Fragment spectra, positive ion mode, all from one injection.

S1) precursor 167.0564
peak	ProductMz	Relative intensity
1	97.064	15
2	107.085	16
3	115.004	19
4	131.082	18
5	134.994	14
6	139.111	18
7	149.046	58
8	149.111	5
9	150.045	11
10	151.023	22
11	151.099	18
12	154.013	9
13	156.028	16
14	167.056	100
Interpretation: Tentative composition C6H7N4O2+. tR 180 s.

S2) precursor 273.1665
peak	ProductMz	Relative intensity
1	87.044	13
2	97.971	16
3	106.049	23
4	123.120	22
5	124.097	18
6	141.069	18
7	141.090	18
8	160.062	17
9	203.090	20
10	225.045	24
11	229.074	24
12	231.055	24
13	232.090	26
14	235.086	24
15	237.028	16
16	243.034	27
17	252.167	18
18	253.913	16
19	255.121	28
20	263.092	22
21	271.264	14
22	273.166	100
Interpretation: No annotation. tR 180 s.

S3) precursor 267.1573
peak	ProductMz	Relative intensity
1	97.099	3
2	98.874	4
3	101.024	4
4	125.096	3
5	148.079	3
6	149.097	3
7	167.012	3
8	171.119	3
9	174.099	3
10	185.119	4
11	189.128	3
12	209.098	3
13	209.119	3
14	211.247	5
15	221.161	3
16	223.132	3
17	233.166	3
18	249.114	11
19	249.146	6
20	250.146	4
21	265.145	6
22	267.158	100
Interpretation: Neutral losses: H2O to 249.146. Small ions: 125.096 C8H13O+. tR 183 s.

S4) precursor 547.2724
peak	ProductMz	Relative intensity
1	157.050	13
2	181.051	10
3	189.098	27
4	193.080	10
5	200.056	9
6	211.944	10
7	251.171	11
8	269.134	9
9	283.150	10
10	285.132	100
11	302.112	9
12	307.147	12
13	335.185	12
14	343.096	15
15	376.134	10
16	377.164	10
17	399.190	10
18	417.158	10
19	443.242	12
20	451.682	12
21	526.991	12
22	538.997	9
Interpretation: Tentative composition C24H44NaO12+. This ion alone may not settle the call. tR 187 s.

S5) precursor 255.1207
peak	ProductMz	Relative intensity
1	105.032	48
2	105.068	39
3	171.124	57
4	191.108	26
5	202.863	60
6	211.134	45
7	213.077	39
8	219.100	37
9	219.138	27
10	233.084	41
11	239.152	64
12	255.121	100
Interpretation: Ion formula C11H20NaO5+; adduct and structure open. This ion alone may not settle the call. tR 190 s.

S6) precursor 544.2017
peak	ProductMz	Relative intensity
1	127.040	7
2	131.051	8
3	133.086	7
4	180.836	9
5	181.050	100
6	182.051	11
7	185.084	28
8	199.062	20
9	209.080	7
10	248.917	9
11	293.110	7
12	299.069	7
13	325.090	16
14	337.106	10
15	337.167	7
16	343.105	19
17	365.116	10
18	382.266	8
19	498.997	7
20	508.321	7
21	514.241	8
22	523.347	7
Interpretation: Tentative composition C24H34NO13+. tR 202 s.
Peaks: 133.086 = C6H13O3+; 181.050 = C9H9O4+; 185.084 = C12H11NO+•; 199.062 = C12H9NO2+•; 299.069 = C20H11O3+

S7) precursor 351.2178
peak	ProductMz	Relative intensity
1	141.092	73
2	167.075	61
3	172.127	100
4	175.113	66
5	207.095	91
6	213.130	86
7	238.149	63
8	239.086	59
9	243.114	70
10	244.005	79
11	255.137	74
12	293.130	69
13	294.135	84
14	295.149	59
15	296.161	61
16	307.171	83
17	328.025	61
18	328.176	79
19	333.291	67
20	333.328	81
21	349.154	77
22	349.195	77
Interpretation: Tentative composition C20H31O5+. This scan alone may not settle the call. Much of the strong signal is not assigned to this ion. tR 206 s.

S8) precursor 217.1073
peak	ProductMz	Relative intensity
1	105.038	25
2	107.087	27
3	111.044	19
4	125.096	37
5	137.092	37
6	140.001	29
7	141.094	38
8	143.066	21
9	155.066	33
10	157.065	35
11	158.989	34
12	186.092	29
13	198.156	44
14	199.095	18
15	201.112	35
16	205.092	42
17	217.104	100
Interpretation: Tentative composition C9H14N4NaO+. This scan alone may not settle the call. Much of the strong signal is not assigned to this ion. tR 208 s.

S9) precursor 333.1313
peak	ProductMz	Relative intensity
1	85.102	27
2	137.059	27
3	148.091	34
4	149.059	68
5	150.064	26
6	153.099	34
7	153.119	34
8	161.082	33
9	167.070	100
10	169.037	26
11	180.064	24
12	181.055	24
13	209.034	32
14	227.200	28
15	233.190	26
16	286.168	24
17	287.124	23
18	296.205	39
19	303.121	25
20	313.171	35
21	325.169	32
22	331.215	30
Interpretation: Tentative composition C16H22NaO6+. tR 214 s.

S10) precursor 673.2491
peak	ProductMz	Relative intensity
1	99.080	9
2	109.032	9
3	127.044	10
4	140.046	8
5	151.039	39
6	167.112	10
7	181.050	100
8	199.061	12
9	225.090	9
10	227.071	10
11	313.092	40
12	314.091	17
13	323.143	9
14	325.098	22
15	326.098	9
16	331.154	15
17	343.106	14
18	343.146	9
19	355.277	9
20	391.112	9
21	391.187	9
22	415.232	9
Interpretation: Tentative composition C32H42NaO14+. This scan alone may not settle the call. tR 216 s.
Peaks: 99.080 = C6H11O+; 151.039 = C8H7O3+; 181.050 = C9H9O4+; 313.092 = C14H17O8+; 314.091 = C19H15NaO3+•; 323.143 = C24H19O+; 331.154 = C19H23O5+; 391.187 = C23H28NaO4+; 415.232 = C21H35O8+

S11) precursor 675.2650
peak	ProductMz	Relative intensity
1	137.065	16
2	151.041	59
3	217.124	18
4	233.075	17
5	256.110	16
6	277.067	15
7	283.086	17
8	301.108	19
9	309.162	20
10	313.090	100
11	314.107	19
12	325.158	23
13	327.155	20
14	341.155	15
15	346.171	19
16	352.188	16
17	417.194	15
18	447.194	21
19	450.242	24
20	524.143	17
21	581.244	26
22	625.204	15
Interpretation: Ion formula C34H43O14+; adduct and structure open. This scan alone may not settle the call. tR 219 s.

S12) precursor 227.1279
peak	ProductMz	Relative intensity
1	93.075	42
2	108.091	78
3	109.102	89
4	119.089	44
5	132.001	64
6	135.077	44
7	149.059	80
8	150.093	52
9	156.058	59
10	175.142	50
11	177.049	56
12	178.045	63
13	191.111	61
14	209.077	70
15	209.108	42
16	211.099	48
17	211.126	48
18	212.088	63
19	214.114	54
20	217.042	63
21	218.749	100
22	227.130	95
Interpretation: Not annotated. tR 225 s.

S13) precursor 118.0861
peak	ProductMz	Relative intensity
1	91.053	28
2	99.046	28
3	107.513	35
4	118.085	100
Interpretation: Tentative composition C5H12NO2+. This scan alone may not settle the call. tR 230 s.

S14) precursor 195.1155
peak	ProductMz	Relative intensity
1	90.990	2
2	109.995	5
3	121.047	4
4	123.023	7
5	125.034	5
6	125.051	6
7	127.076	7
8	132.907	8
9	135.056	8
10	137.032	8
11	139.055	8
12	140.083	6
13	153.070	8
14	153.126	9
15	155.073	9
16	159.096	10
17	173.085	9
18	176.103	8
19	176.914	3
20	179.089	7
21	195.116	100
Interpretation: Small ions: 153.070 C12H9+, 139.055 C11H7+. tR 237 s.

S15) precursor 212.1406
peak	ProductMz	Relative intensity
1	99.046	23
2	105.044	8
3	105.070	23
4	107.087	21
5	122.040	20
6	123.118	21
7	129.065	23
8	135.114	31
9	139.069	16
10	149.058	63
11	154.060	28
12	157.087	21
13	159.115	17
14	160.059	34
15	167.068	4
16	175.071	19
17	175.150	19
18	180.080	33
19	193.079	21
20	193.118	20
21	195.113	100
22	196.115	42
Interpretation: Neutral losses: NH3 to 195.113. Small ions: 105.070 C8H9+. tR 245 s.

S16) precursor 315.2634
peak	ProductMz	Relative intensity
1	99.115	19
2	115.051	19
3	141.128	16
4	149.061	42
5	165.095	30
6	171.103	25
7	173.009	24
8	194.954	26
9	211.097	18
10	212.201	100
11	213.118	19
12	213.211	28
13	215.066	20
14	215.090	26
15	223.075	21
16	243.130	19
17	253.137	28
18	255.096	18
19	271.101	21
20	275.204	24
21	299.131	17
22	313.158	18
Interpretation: Tentative composition C17H35N2O3+. This scan alone may not settle the call. Much of the strong signal is not assigned to this ion. tR 247 s.

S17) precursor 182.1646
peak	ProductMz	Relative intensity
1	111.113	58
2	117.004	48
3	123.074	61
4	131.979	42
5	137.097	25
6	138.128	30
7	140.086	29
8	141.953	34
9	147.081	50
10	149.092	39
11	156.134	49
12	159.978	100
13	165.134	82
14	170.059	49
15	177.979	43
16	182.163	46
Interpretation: Small ions: 138.128 C9H16N+. tR 262 s.

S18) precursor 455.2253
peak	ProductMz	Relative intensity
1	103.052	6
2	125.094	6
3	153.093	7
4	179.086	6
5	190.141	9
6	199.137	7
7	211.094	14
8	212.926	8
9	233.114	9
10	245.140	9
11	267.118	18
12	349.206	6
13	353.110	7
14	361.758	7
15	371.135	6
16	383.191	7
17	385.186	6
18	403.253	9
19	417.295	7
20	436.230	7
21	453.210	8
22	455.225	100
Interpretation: Ion formula C21H36NaO9+; adduct and structure open. This ion alone may not settle the call. tR 264 s.

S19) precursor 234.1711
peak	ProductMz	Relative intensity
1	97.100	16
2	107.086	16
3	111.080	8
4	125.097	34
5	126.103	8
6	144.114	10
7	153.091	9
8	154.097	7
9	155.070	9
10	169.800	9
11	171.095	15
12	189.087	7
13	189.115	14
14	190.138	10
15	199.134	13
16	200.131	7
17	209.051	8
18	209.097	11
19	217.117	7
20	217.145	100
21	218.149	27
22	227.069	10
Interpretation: Ion formula C11H24NO4+; adduct and structure open. This scan alone may not settle the call. tR 267 s.

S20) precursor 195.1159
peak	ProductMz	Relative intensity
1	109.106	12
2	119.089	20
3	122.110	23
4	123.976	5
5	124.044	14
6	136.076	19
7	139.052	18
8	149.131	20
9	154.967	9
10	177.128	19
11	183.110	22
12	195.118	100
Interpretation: Neutral losses: C4H8 to 139.052. tR 278 s.

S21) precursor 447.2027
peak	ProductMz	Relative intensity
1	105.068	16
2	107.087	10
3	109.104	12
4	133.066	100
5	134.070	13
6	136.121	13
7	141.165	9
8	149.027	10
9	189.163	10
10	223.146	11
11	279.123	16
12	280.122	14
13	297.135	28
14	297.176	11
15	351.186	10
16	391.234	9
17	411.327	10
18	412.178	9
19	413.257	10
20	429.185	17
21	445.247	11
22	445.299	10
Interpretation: Ion formula C24H31O8+; adduct and structure open. This scan alone may not settle the call. tR 281 s.

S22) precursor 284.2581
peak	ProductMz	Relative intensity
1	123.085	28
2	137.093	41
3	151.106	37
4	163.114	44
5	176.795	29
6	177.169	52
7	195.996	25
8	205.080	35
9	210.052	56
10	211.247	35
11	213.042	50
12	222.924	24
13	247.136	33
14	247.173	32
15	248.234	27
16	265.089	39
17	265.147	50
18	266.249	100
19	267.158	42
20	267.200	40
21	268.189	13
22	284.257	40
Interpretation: Tentative composition C17H34NO2+. This ion alone may not settle the call. Much of the strong signal is not assigned to this ion. tR 283 s.

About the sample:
Organism or sample type: Homo sapiens
MS platform: maXis
Method: C18 reverse phase, ESI positive, maXis
Clinical group: healthy
Material: skin swab
Extract: ethanol-water (1:1)
Dataset: Metabolites of psoriasis vs healthy skin Pilot study
